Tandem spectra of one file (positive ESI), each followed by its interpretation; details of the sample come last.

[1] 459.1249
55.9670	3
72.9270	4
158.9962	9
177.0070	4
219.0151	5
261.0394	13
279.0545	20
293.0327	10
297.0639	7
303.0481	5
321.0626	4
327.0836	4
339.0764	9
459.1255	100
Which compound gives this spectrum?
Neutral losses: C5H8O4 to 327.0836. Ranked ion formulas (unconfirmed): C19H27N2O7S2+ (score 0.15, explains 84%). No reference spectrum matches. RT = 185 s

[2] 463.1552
100.1117	1
147.0442	1	C9H7O2+
205.0470	16	C9H10NaO4+
247.1328	1	C15H19O3+
248.1346	3
265.1421	3	C13H22NaO4+
266.0761	11	C11H15NaO6+•
266.1464	7
267.0819	3
283.1135	1
301.1258	5	C12H22NaO7+
403.1576	1
417.0857	4
463.1568	100	C21H28NaO10+ precursor
Annotation?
Tentatively COc1cc(C(O)C(CO)Oc2c(OC)cc(C(O)C(O)CO)cc2OC)ccc1O (C21H28O10, [M+Na]+). A better scan would help confirm this. RT = 202 s.
Candidates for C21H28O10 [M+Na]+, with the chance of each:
COc1cc(C(O)C(CO)Oc2c(OC)cc(C(O)C(O)CO)cc2OC)ccc1O 0.55
none of these 0.45

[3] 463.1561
69.9300	1
100.1123	7
101.1153	3
205.0470	17	C9H10NaO4+
266.0757	11	C11H15NaO6+•
267.0848	2	C11H16NaO6+
334.7038	2
334.7402	2
463.1568	100	C21H28NaO10+ precursor
What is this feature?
Tentatively COc1cc(C(O)C(CO)Oc2c(OC)cc(C(O)C(O)CO)cc2OC)ccc1O (C21H28O10, [M+Na]+). RT = 191 s.
Candidates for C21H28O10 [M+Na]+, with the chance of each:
COc1cc(C(O)C(CO)Oc2c(OC)cc(C(O)C(O)CO)cc2OC)ccc1O 0.57
none of these 0.43

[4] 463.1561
69.8996	1
100.1122	5
147.0421	1	C7H8NaO2+
173.2175	1
191.1821	1
193.8267	1
205.0469	17	C9H10NaO4+
223.2741	1
266.0759	12	C11H15NaO6+•
267.0836	3	C11H16NaO6+
283.1154	1	C12H20NaO6+
286.0060	1
301.1242	2
334.6992	2
334.7330	1
404.1125	1
417.0876	1
463.1566	100	C21H28NaO10+ precursor
Best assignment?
Ion formula probably C21H28NaO10+. A better scan would help confirm this. RT = 191 s

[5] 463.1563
100.1124	1
101.1156	1
139.0000	1	C4H4NaO4+
205.0469	16	C9H10NaO4+
209.7985	1
266.0762	11	C11H15NaO6+•
267.0831	1
283.1140	1
301.1211	1
373.7823	1
415.1332	1
463.1570	100	C21H28NaO10+ precursor
Which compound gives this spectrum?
Tentatively COc1cc(C(O)C(CO)Oc2c(OC)cc(C(O)C(O)CO)cc2OC)ccc1O (C21H28O10, [M+Na]+). RT = 194 s.
Candidates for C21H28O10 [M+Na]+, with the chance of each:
COc1cc(C(O)C(CO)Oc2c(OC)cc(C(O)C(O)CO)cc2OC)ccc1O 0.59
none of these 0.41

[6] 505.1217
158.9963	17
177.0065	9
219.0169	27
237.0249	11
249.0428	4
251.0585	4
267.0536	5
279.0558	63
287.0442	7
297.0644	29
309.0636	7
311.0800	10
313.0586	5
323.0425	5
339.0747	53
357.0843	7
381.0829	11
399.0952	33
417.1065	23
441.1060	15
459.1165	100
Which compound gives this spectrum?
Neutral losses: CH2O2 to 459.1165, CH2O2 + H2O to 441.1060. Formula: undetermined. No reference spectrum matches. RT = 185 s

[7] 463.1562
100.1120	2
101.1161	1
137.9131	1
205.0470	15	C9H10NaO4+
218.1123	1
266.0760	11	C11H15NaO6+•
267.0829	2
283.1151	1	C12H20NaO6+
301.1221	1
315.0729	1
463.1568	100	C21H28NaO10+ precursor
What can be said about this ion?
Tentatively COc1cc(C(O)C(CO)Oc2c(OC)cc(C(O)C(O)CO)cc2OC)ccc1O (C21H28O10, [M+Na]+). RT = 192 s.
Candidates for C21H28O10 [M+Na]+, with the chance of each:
COc1cc(C(O)C(CO)Oc2c(OC)cc(C(O)C(O)CO)cc2OC)ccc1O 0.59
none of these 0.41

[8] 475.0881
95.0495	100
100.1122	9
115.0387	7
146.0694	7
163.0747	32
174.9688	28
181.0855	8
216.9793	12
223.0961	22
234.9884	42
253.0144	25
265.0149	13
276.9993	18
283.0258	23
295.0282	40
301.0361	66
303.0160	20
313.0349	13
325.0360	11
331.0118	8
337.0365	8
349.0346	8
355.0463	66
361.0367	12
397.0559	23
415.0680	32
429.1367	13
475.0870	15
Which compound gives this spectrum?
Neutral losses: C2H4O2 to 415.0680. Low-mass fragments fit 115.0387 C5H7O3+, 100.1122 C6H14N+, 95.0495 C6H7O+. Formula: undetermined. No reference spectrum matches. RT = 187 s

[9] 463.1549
87.1174	1	C6H15+
123.9984	1
147.0432	2
161.0738	1
205.0469	15	C9H10NaO4+
222.1466	1
266.0760	12	C11H15NaO6+•
267.0850	2	C11H16NaO6+
270.9705	1	C7H4NaO10+
283.1143	2
301.1254	6	C12H22NaO7+
334.7147	2
334.7501	1
377.7611	1
417.0827	1
420.9177	1
463.1568	100	C21H28NaO10+ precursor
What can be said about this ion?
Tentatively COc1cc(C(O)C(CO)Oc2c(OC)cc(C(O)C(O)CO)cc2OC)ccc1O (C21H28O10, [M+Na]+). RT = 198 s.
Candidates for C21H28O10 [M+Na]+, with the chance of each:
COc1cc(C(O)C(CO)Oc2c(OC)cc(C(O)C(O)CO)cc2OC)ccc1O 0.56
none of these 0.44

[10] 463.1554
90.8694	1
100.1121	2
111.1066	1
205.0470	15	C9H10NaO4+
266.0757	11	C11H15NaO6+•
267.0825	2
283.1146	4	C12H20NaO6+
297.0418	3
301.1241	3
334.6958	1
334.7317	2
374.2097	1
417.0833	2
463.1567	100	C21H28NaO10+ precursor
Which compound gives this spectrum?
C21H28NaO10+; most likely C21H28O10 as [M+Na]+. No structure assigned. A better scan would help confirm this. RT = 197 s.
Candidates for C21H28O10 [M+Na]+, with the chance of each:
COc1cc(C(O)C(CO)Oc2c(OC)cc(C(O)C(O)CO)cc2OC)ccc1O 0.35
none of these 0.65

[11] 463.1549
137.0225	1	C7H5O3+
205.0470	17	C9H10NaO4+
266.0510	1
266.0763	13	C11H15NaO6+•
283.1147	3	C12H20NaO6+
301.1256	5	C12H22NaO7+
334.7243	3
334.7612	1
417.0810	1
447.5106	1
463.1568	100	C21H28NaO10+ precursor
Best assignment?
Tentatively COc1cc(C(O)C(CO)Oc2c(OC)cc(C(O)C(O)CO)cc2OC)ccc1O (C21H28O10, [M+Na]+). RT = 201 s.
Candidates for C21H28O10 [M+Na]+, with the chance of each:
COc1cc(C(O)C(CO)Oc2c(OC)cc(C(O)C(O)CO)cc2OC)ccc1O 0.56
none of these 0.44

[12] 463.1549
112.0592	1
125.0306	1
195.2079	1
205.0468	17	C9H10NaO4+
212.2618	1
266.0752	10
266.1461	1
267.0833	2	C11H16NaO6+
283.1131	3
301.1257	5	C12H22NaO7+
334.9490	1
403.1586	1
415.1394	1
463.1569	100	C21H28NaO10+ precursor
Best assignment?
Tentatively COc1cc(C(O)C(CO)Oc2c(OC)cc(C(O)C(O)CO)cc2OC)ccc1O (C21H28O10, [M+Na]+). RT = 200 s.
Candidates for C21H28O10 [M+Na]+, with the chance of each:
COc1cc(C(O)C(CO)Oc2c(OC)cc(C(O)C(O)CO)cc2OC)ccc1O 0.57
none of these 0.43

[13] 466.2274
81.0340	5	C5H5O+
95.0496	31	C6H7O+
96.0527	7
100.1122	6
123.0442	8	C7H7O2+
135.0803	10	C9H11O+
145.0648	8	C10H9O+
159.0798	5	C11H11O+
163.0752	84	C10H11O2+
177.0912	8	C11H13O2+
181.0860	38	C10H13O3+
199.0956	6
205.0857	100	C12H13O3+
223.0962	62	C12H15O4+
241.1065	20	C12H17O5+
279.9978	6
283.3373	5
286.1651	14	C14H24NO5+
322.0490	5
332.1482	5
334.7327	10
334.7694	8
351.2257	5
423.1071	6
466.2284	9	C20H36NO11+ precursor
Identity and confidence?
Ion formula probably C20H36NO11+. RT = 185 s

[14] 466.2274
81.0339	5	C5H5O+
95.0495	32	C6H7O+
121.0648	9	C8H9O+
123.0443	7	C7H7O2+
135.0802	15	C9H11O+
145.0642	8	C10H9O+
163.0751	94	C10H11O2+
177.0915	5	C11H13O2+
181.0856	40	C10H13O3+
187.0750	6	C12H11O2+
199.0965	5	C10H15O4+
205.0857	100	C12H13O3+
223.0959	74	C12H15O4+
241.1058	20
244.0148	4
286.1643	14	C14H24NO5+
322.0479	5
466.2295	10	C20H36NO11+ precursor
Annotation?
Ion formula probably C20H36NO11+. RT = 187 s

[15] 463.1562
71.8985	1
73.9387	1
93.0339	1	C6H5O+
100.1123	1
205.0468	17	C9H10NaO4+
266.0760	12	C11H15NaO6+•
267.0836	2	C11H16NaO6+
296.1280	1
373.0392	1
415.1357	1	C20H24NaO8+ loss of CH4O2
463.1569	100	C21H28NaO10+ precursor
Annotation?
Tentatively COc1cc(C(O)C(CO)Oc2c(OC)cc(C(O)C(O)CO)cc2OC)ccc1O (C21H28O10, [M+Na]+). RT = 193 s.
Candidates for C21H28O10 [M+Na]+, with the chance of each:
COc1cc(C(O)C(CO)Oc2c(OC)cc(C(O)C(O)CO)cc2OC)ccc1O 0.60
none of these 0.40

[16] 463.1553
82.9234	1
100.1123	1
116.1399	1
163.0387	1	C9H7O3+
198.2392	1
205.0468	14	C9H10NaO4+
262.0826	1
266.0756	11	C11H15NaO6+•
267.0833	2	C11H16NaO6+
283.1140	4
297.0394	1
301.1257	5	C12H22NaO7+
334.7143	2
334.7512	2
396.3850	1
403.3825	1
417.0822	2
455.3435	1
463.1567	100	C21H28NaO10+ precursor
Which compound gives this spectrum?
C21H28NaO10+; most likely C21H28O10 as [M+Na]+. No structure assigned. A better scan would help confirm this. RT = 198 s.
Candidates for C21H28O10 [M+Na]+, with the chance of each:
COc1cc(C(O)C(CO)Oc2c(OC)cc(C(O)C(O)CO)cc2OC)ccc1O 0.35
none of these 0.65

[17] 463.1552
51.0440	1
53.0209	1
203.0534	1	C6H12NaO6+
205.0470	18	C9H10NaO4+
266.0758	11	C11H15NaO6+•
267.0826	2
283.1138	2
283.7266	1
295.8287	1
301.1247	5
463.1566	100	C21H28NaO10+ precursor
What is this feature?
Tentatively COc1cc(C(O)C(CO)Oc2c(OC)cc(C(O)C(O)CO)cc2OC)ccc1O (C21H28O10, [M+Na]+). RT = 199 s.
Candidates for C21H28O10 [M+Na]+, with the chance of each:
COc1cc(C(O)C(CO)Oc2c(OC)cc(C(O)C(O)CO)cc2OC)ccc1O 0.58
none of these 0.42

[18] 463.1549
71.0017	1
75.0050	1
104.9591	1
184.8049	1
205.0470	16	C9H10NaO4+
248.1358	1
266.0757	12	C11H15NaO6+•
266.1457	3
267.0834	2	C11H16NaO6+
283.1138	3
301.1256	4	C12H22NaO7+
403.1573	2
417.0821	3
463.1567	100	C21H28NaO10+ precursor
Which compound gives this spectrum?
Tentatively COc1cc(C(O)C(CO)Oc2c(OC)cc(C(O)C(O)CO)cc2OC)ccc1O (C21H28O10, [M+Na]+). A better scan would help confirm this. RT = 201 s.
Candidates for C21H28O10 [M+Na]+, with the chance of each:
COc1cc(C(O)C(CO)Oc2c(OC)cc(C(O)C(O)CO)cc2OC)ccc1O 0.54
none of these 0.46

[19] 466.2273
95.0495	43	C6H7O+
96.0530	6
121.0646	4	C8H9O+
123.0442	5	C7H7O2+
135.0806	14	C9H11O+
145.0641	4	C10H9O+
153.0907	5	C9H13O2+
163.0751	82	C10H11O2+
177.0916	8	C11H13O2+
181.0857	41	C10H13O3+
199.0963	11	C10H15O4+
205.0858	100	C12H13O3+
223.0963	68	C12H15O4+
241.1065	24	C12H17O5+
286.1646	13	C14H24NO5+
304.0359	5
322.0480	6
466.2282	7	C20H36NO11+ precursor
Which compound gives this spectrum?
Ion formula probably C20H36NO11+. RT = 187 s

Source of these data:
Source: Viburnum dentatum
Instrument: Orbitrap Fusion
This injection: setting: botanical garden, adult live plants; material: leaf
Dataset: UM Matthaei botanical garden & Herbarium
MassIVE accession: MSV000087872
